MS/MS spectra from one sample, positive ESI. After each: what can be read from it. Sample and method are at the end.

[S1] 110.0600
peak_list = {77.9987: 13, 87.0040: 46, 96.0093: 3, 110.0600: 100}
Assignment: Best ion formula, uncertain: C6H8NO+.

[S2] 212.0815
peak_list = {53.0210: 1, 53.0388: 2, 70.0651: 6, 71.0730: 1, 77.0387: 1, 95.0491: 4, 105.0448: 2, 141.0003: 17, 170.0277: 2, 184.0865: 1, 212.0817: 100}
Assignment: Likely formula C12H9N3O ([M+H]+, ion C12H10N3O+).

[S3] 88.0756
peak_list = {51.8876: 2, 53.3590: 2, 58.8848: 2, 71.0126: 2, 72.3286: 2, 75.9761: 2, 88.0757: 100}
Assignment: Composition C4H10NO+; not identified further. This scan alone may not settle the call.

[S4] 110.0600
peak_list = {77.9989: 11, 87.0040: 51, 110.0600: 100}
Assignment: Best ion formula, uncertain: C6H8NO+.

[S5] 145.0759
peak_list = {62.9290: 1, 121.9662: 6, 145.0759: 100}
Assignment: Best ion formula, uncertain: C9H9N2+.

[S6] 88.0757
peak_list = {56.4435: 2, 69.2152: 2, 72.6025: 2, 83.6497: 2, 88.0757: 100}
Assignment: Best ion formula, uncertain: C4H10NO+. This scan alone may not settle the call.

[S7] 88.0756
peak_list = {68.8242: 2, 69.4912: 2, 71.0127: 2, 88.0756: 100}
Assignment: Best ion formula, uncertain: C4H10NO+. This scan alone may not settle the call.

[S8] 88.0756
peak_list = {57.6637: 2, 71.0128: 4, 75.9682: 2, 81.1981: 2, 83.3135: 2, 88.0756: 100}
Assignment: Best ion formula, uncertain: C4H10NO+. This scan alone may not settle the call.
